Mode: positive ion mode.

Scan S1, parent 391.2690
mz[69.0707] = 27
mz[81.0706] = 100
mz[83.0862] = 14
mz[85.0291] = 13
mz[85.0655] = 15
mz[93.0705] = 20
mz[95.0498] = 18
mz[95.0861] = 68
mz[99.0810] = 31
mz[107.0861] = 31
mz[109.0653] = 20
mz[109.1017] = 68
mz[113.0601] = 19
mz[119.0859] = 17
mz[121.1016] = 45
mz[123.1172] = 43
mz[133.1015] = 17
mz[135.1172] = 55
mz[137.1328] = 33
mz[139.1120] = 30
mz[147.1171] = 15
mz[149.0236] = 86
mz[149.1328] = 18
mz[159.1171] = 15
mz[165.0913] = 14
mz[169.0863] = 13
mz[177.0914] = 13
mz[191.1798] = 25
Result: Small ions: 159.1171 C12H15+, 149.1328 C11H17+, 147.1171 C11H15+, 137.1328 C10H17+, 135.1172 C10H15+, 133.1015 C10H13+, 123.1172 C9H15+, 121.1016 C9H13+, 119.0859 C9H11+, 113.0601 C6H9O2+, 109.1017 C8H13+, 109.0653 C7H9O+, 107.0861 C8H11+, 99.0810 C6H11O+, 95.0861 C7H11+, 95.0498 C6H7O+, 93.0705 C7H9+, 85.0655 C5H9O+, 85.0291 C4H5O2+, 83.0862 C6H11+, 81.0706 C6H9+, 69.0707 C5H9+. Retention 10.9 min.

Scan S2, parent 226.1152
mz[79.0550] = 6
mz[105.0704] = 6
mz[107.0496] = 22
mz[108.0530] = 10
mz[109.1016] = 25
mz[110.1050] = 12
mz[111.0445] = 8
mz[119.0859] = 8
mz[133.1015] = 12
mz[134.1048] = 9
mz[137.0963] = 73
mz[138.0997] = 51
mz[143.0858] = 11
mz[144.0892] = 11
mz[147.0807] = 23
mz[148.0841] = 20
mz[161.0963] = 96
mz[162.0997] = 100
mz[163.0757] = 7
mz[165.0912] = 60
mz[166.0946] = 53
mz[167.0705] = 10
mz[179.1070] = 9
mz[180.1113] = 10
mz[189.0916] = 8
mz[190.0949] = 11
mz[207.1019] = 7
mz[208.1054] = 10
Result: The ion is C12H17O4+. What was isolated is the M+1 isotope of that ion. Estimated probability 0.98. Retention 10.9 min.

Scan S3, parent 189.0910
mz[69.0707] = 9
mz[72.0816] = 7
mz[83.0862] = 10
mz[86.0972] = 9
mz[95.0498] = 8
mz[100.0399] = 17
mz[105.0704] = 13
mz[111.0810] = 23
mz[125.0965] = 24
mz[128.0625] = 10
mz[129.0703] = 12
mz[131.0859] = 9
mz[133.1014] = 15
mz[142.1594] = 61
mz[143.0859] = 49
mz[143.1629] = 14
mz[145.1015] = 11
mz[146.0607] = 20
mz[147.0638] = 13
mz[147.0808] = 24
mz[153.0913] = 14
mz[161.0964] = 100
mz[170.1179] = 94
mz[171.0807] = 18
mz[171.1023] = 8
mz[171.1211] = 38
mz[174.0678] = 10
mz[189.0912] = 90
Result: The ion is C12H13O2+. This scan alone may not settle the call. Retention 10.9 min.

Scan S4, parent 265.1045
mz[67.0552] = 10 C5H7+
mz[81.0707] = 12 C6H9+
mz[93.0706] = 12 C7H9+
mz[95.0498] = 13 C6H7O+
mz[95.0862] = 13 C7H11+
mz[97.1017] = 11 C7H13+
mz[105.0705] = 22 C8H9+
mz[107.0862] = 15 C8H11+
mz[109.0655] = 10 C7H9O+
mz[114.0555] = 27
mz[119.0860] = 17 C9H11+
mz[123.0809] = 12 C8H11O+
mz[131.0495] = 19 C9H7O+
mz[131.0860] = 11 C10H11+
mz[133.1017] = 17 C10H13+
mz[135.0808] = 21 C9H11O+
mz[145.1016] = 13 C11H13+
mz[159.1172] = 19
mz[161.0964] = 15 C11H13O+
mz[173.1329] = 10
mz[175.0758] = 18 C11H11O2+ loss of CH7NaO3
mz[175.1120] = 11
mz[187.1124] = 13
mz[191.0708] = 100 C11H11O3+ loss of CH7NaO2
mz[201.1277] = 13
mz[229.1228] = 11
mz[247.1326] = 13
mz[265.1063] = 33 C12H18NaO5+ (precursor)
Result: Best ion formula, uncertain: C12H18NaO5+. This scan alone may not settle the call. Estimated probability 0.81. Retention 10.9 min.

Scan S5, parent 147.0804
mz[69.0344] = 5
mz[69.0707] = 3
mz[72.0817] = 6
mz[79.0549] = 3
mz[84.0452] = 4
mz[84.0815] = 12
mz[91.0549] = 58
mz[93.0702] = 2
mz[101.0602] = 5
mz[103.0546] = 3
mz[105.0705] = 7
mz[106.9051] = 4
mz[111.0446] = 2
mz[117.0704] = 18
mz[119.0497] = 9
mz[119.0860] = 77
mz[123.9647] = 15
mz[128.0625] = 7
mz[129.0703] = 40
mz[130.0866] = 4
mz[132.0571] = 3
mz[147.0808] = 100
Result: Mass differences fit H2O to 129.0703, CO to 119.0860, C2H4 to 119.0497, CH2O to 117.0704. Small ions: 129.0703 C10H9+, 119.0860 C9H11+, 117.0704 C9H9+, 105.0705 C8H9+, 91.0549 C7H7+, 84.0815 C5H10N+, 72.0817 C4H10N+, 69.0344 C4H5O+. Retention 10.9 min.

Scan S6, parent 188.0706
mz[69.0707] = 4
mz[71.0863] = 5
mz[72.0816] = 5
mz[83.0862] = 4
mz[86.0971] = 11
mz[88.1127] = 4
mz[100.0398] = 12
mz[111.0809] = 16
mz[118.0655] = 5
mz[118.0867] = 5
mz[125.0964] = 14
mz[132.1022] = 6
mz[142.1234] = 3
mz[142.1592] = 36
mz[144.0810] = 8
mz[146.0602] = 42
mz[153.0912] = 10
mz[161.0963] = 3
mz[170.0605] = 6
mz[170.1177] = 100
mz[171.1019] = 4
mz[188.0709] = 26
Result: Best ion formula, uncertain: C11H10NO2+. This scan alone may not settle the call. Some main peaks are unassigned, so the spectrum may be mixed. Retention 10.9 min.

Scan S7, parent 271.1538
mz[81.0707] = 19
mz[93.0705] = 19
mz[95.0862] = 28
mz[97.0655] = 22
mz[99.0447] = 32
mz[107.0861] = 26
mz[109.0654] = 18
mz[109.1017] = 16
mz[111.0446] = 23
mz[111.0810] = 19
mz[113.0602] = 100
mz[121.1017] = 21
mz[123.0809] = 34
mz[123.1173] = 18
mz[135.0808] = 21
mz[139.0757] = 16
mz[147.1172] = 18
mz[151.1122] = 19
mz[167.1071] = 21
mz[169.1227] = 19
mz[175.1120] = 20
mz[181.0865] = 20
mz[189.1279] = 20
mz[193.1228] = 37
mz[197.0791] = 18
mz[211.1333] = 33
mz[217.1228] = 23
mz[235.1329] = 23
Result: Mass differences fit 2 H2O to 235.1329, 3 H2O to 217.1228, C2H4O2 to 211.1333, C6H10O5 to 109.1017. Small ions: 147.1172 C11H15+, 123.1173 C9H15+, 123.0809 C8H11O+, 121.1017 C9H13+, 113.0602 C6H9O2+, 111.0810 C7H11O+, 111.0446 C6H7O2+, 109.1017 C8H13+, 109.0654 C7H9O+, 107.0861 C8H11+, 99.0447 C5H7O2+, 97.0655 C6H9O+, 95.0862 C7H11+, 93.0705 C7H9+, 81.0707 C6H9+. Retention 10.9 min.

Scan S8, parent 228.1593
mz[57.0708] = 33 C4H9+
mz[69.0708] = 14 C5H9+
mz[81.0706] = 12 C6H9+
mz[84.0815] = 35
mz[85.0655] = 14 C5H9O+
mz[95.0862] = 14 C7H11+
mz[107.0861] = 13 C8H11+
mz[109.0653] = 14 C7H9O+
mz[112.0944] = 100
mz[121.1016] = 14 C9H13+
mz[123.0811] = 16 C8H11O+
mz[123.1173] = 12 C9H15+
mz[124.0762] = 82
mz[131.1020] = 13
mz[133.1013] = 18 C10H13+ loss of C2H9NO3
mz[140.1070] = 11
mz[147.1173] = 17 C11H15+ loss of CH7NO3
mz[149.0967] = 12 C10H13O+ loss of C2H9NO2
mz[151.1121] = 21 C10H15O+ loss of C2H7NO2
mz[164.1067] = 34 C10H14NO+ loss of C2H8O2
mz[168.0742] = 18
mz[173.1490] = 92
mz[182.1543] = 26 C11H20NO+ loss of CH2O2
mz[187.1466] = 31
mz[192.1019] = 61
mz[193.1227] = 16 C12H17O2+ loss of H2O + NH3
mz[196.1519] = 22
mz[210.1128] = 79
Result: Best ion formula, uncertain: C12H22NO3+. This scan alone may not settle the call. Estimated probability 0.76. Retention 10.9 min.

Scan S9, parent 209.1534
mz[93.0706] = 20 C7H9+
mz[95.0498] = 17 C6H7O+
mz[95.0862] = 18 C7H11+
mz[107.0860] = 22 C8H11+
mz[109.0653] = 15 C7H9O+
mz[109.1018] = 14 C8H13+
mz[121.0651] = 19 C8H9O+ loss of C5H12O
mz[121.1016] = 28 C9H13+ loss of C4H8O2
mz[123.0809] = 24 C8H11O+ loss of C5H10O
mz[124.0761] = 100
mz[131.0859] = 28 C10H11+ loss of C3H10O2
mz[133.1015] = 51 C10H13+ loss of C3H8O2
mz[135.0809] = 15 C9H11O+ loss of C4H10O
mz[145.1018] = 17 C11H13+ loss of C2H8O2
mz[149.0600] = 22
mz[149.0967] = 26 C10H13O+ loss of C3H8O
mz[151.0757] = 19 C9H11O2+ loss of C4H10
mz[151.1120] = 19 C10H15O+ loss of C3H6O
mz[161.0965] = 20 C11H13O+ loss of C2H8O
mz[162.0999] = 37
mz[163.1024] = 24
mz[164.1073] = 20
mz[167.1073] = 15 C10H15O2+ loss of C3H6
mz[173.1329] = 27 C13H17+ loss of 2 H2O
mz[191.1075] = 21
mz[191.1435] = 26 C13H19O+ loss of H2O
mz[192.1024] = 22
mz[209.1534] = 19 C13H21O2+ (precursor)
Result: C13H21O2+; most likely C13H20O2 as [M+H]+. No structure assigned. Estimated probability 0.86. Retention 10.9 min.

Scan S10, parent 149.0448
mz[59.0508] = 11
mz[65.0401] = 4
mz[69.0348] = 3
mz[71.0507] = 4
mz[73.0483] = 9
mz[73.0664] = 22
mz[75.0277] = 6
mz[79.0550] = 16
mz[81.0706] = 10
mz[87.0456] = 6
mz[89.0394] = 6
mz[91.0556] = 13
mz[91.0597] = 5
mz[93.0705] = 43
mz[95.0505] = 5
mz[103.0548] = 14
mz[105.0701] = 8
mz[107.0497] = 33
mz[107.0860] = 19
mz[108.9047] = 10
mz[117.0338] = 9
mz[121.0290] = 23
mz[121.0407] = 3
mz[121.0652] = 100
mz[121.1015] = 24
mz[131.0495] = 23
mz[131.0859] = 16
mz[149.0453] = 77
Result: Small ions: 89.0394 C7H5+, 79.0550 C6H7+. Retention 10.9 min.

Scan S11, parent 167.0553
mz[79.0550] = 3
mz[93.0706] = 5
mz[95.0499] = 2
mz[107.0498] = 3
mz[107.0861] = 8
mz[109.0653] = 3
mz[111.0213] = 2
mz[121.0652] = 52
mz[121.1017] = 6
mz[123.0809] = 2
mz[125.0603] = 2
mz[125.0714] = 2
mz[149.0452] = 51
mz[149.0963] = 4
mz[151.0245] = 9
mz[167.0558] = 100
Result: Reads as siloxane background ion. Estimated probability 0.95. Retention 11.0 min.

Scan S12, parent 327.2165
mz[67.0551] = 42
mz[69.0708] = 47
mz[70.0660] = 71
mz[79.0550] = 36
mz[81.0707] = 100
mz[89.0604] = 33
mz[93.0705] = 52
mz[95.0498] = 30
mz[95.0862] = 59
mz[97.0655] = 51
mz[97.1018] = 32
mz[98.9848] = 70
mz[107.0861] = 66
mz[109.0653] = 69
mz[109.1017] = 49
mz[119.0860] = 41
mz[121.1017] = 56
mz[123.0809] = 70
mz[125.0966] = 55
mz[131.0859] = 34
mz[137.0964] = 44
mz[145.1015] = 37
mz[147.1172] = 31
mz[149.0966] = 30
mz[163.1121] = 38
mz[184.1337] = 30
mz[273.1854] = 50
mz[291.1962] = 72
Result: Mass differences fit 2 H2O to 291.1962, 3 H2O to 273.1854. Small ions: 149.0966 C10H13O+, 147.1172 C11H15+, 145.1015 C11H13+, 131.0859 C10H11+, 125.0966 C8H13O+, 123.0809 C8H11O+, 121.1017 C9H13+, 119.0860 C9H11+, 109.1017 C8H13+, 109.0653 C7H9O+, 107.0861 C8H11+, 97.1018 C7H13+, 97.0655 C6H9O+, 95.0862 C7H11+, 95.0498 C6H7O+, 93.0705 C7H9+, 89.0604 C4H9O2+, 81.0707 C6H9+, 79.0550 C6H7+, 70.0660 C4H8N+, 69.0708 C5H9+, 67.0551 C5H7+. Retention 11.0 min.

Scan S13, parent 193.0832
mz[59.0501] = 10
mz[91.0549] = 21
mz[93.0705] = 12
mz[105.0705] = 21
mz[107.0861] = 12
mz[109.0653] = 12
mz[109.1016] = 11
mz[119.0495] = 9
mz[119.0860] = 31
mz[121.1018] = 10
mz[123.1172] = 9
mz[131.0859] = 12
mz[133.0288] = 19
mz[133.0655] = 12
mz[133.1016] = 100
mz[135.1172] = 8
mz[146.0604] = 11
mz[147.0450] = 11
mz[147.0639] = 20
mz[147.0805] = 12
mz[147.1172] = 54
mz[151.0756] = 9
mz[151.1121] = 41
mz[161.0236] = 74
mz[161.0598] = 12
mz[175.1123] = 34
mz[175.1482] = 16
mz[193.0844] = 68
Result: The ion is C9H14NaO3+. This ion alone may not settle the call. Some main peaks are unassigned, so the spectrum may be mixed. Retention 11.0 min.

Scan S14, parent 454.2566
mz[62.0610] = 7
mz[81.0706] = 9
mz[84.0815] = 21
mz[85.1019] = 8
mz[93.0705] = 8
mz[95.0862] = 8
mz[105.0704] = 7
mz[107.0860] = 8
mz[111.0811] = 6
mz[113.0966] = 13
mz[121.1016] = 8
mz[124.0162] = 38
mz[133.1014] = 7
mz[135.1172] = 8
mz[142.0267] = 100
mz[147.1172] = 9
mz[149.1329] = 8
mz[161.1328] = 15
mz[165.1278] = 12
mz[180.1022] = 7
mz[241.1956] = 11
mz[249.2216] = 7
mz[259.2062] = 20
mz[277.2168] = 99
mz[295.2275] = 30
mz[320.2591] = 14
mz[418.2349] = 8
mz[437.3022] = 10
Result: Small ions: 161.1328 C12H17+, 149.1329 C11H17+, 147.1172 C11H15+, 135.1172 C10H15+, 133.1014 C10H13+, 121.1016 C9H13+, 113.0966 C7H13O+, 111.0811 C7H11O+, 107.0860 C8H11+, 105.0704 C8H9+, 95.0862 C7H11+, 93.0705 C7H9+, 85.1019 C6H13+, 84.0815 C5H10N+, 81.0706 C6H9+, 62.0610 C2H8NO+. Retention 11.0 min.

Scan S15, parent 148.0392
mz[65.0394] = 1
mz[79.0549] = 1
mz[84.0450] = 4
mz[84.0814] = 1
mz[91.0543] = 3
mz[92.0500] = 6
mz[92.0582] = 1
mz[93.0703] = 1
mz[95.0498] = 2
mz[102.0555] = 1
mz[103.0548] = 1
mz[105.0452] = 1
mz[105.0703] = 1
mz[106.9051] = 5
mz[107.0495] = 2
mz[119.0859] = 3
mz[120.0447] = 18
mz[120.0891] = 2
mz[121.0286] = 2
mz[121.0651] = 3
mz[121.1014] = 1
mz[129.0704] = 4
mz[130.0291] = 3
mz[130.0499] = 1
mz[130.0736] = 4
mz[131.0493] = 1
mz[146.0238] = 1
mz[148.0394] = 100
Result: C8H6NO2+; most likely C8H5NO2 as [M+H]+. No structure assigned. Retention 11.0 min.

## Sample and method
Sample origin: Mus musculus
Instrument: Q-Exactive
Study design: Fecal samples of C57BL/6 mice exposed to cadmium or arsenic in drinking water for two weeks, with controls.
Strain: C57BL/6
Material: feces
Medium: drinking water
Time: 2 weeks exposure
Method: nanoLC Q-Exactive positive DDA
Dataset: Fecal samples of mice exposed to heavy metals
